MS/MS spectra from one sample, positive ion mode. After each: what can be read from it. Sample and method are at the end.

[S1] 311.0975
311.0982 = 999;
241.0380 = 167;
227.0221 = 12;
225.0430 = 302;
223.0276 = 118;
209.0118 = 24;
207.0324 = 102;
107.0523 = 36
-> Likely siloxane background ion. Confidence 0.95. tR 502 s.

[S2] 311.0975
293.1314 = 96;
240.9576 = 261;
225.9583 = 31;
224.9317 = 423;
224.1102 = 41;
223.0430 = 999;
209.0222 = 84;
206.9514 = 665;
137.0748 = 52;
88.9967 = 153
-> Likely siloxane background ion. This scan alone may not settle the call. Confidence 0.93. tR 503 s.

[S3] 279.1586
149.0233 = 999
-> Tentatively Dibutyl phthalate, CCCCOC(=O)c1ccccc1C(=O)OCCCC or a related isomer (C16H22O4, [M+H]+). Likely class: Benzene and substituted derivatives. Confidence 0.52. tR 504 s.
Structure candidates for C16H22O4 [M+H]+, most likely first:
Dibutyl phthalate, CCCCOC(=O)c1ccccc1C(=O)OCCCC, p=0.52
Diisobutyl phthalate, CC(C)COC(=O)c1ccccc1C(=O)OCC(C)C, p=0.07
MEHP, CCCCC(CC)COC(=O)c1ccccc1C(=O)O, p=0.05
not listed, p=0.36
Annotated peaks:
149.0233 = C8H5O3+

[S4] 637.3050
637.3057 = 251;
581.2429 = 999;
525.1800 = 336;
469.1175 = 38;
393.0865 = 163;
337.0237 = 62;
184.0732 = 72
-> Tentatively CC(C)(C)c1ccc(OP2(=O)OCC3(CO2)COP(=O)(Oc2ccc(C(C)(C)C)cc2C(C)(C)C)OC3)c(C(C)(C)C)c1 (C33H50O8P2, [M+H]+). This scan alone may not settle the call. Confidence 0.59. tR 509 s.
Structure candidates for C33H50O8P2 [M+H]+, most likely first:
CC(C)(C)c1ccc(OP2(=O)OCC3(CO2)COP(=O)(Oc2ccc(C(C)(C)C)cc2C(C)(C)C)OC3)c(C(C)(C)C)c1, p=0.59
not listed, p=0.41
Annotated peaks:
637.3057 = C33H51O8P2+ precursor
581.2429 = C29H43O8P2+ (C4H8 lost)
525.1800 = C25H35O8P2+
393.0865 = C15H23O8P2+
337.0237 = C11H15O8P2+

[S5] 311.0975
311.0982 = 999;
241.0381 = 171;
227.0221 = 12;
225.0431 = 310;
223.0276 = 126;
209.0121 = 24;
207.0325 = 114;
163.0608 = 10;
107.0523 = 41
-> Likely siloxane background ion. Confidence 0.95. tR 514 s.

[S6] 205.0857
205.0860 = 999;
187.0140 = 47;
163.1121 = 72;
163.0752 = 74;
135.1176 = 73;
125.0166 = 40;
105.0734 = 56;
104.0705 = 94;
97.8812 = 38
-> Ion formula probably C12H13O3+. This scan alone may not settle the call. tR 516 s.

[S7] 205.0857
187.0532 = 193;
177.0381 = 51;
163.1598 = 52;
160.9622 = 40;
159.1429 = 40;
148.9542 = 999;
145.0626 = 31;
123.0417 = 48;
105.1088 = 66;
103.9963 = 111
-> Ion formula probably C12H13O3+. This scan alone may not settle the call. Some main peaks are unassigned, so the spectrum may be mixed. tR 516 s.

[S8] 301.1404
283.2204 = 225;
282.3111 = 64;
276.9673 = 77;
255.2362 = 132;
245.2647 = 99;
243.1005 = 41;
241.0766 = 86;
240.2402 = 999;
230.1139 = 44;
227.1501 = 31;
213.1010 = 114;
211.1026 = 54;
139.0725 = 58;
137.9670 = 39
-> Ion formula C16H22NaO4+; adduct and structure open. Another ion of the same compound would help confirm this. tR 522 s.

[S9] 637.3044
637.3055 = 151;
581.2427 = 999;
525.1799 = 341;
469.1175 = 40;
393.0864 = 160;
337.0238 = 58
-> Mass differences fit C4H8 to 581.2427. Formula candidates: C29H49O15+ (score 0.67, explains 96%). The first would be C29H48O15 as [M+H]+. If C29H49O15+: assigned ions: 581.2427 C25H41O15+, 525.1799 C21H33O15+, 469.1175 C17H25O15+, 393.0864 C11H21O15+, 337.0238 C7H13O15+. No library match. tR 526 s.

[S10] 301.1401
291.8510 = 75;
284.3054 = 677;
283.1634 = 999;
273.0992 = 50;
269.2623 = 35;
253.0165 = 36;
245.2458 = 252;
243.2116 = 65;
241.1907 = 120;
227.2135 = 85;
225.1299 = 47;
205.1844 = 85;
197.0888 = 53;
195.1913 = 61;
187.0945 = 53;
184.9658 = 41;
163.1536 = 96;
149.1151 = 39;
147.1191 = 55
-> Ion formula C16H22NaO4+; adduct and structure open. Another ion of the same compound would help confirm this. tR 533 s.

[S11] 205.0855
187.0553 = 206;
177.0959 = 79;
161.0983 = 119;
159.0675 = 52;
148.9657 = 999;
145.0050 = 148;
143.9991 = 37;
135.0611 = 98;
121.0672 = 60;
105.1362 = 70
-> Ion formula C12H13O3+; adduct and structure open. This scan alone may not settle the call. Some main peaks are unassigned, so the spectrum may be mixed. tR 542 s.

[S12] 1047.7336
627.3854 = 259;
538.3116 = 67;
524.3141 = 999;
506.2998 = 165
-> Ion formula probably C52H109N2O14P2+. This scan alone may not settle the call. Some main peaks are unassigned, so the spectrum may be mixed. tR 545 s.

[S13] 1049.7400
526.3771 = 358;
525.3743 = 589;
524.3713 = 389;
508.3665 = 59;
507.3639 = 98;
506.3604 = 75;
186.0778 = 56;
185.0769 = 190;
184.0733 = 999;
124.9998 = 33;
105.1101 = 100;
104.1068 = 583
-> Ion formula C52H109N2O14P2+; adduct and structure open. The selected precursor is its M+2 isotope peak. tR 547 s.

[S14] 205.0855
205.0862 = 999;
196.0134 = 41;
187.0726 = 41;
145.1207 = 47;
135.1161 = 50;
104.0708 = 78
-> Ion formula C12H13O3+; adduct and structure open. This scan alone may not settle the call. tR 551 s.

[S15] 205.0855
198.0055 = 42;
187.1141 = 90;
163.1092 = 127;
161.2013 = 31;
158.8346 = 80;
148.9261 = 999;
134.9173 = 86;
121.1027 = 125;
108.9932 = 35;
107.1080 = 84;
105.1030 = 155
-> Ion formula C12H13O3+; adduct and structure open. This scan alone may not settle the call. Some main peaks are unassigned, so the spectrum may be mixed. tR 552 s.

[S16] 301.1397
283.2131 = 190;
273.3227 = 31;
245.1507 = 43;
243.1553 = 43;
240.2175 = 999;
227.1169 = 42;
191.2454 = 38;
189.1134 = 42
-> Ion formula probably C16H22NaO4+. This scan alone may not settle the call. tR 553 s.

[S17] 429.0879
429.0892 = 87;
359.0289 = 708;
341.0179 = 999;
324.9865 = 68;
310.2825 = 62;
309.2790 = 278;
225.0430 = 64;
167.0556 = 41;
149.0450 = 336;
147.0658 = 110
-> Likely siloxane background ion. Confidence 0.95. tR 563 s.

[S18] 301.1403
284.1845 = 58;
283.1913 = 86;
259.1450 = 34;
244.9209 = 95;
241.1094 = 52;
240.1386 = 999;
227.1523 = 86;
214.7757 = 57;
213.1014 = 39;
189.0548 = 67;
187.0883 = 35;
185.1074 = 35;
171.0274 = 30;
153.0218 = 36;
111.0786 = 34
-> Ion formula C16H22NaO4+; adduct and structure open. Another ion of the same compound would help confirm this. tR 579 s.

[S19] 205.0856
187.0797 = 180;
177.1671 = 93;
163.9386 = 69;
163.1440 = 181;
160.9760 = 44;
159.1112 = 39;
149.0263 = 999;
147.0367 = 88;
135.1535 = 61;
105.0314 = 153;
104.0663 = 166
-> Ion formula probably C12H13O3+. This scan alone may not settle the call. Some main peaks are unassigned, so the spectrum may be mixed. tR 580 s.

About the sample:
Organism: Homo sapiens
MS platform: LTQ Velos ETD
Method: LC-MS/MS lipidomics, positive mode
Material: blood plasma
Clinical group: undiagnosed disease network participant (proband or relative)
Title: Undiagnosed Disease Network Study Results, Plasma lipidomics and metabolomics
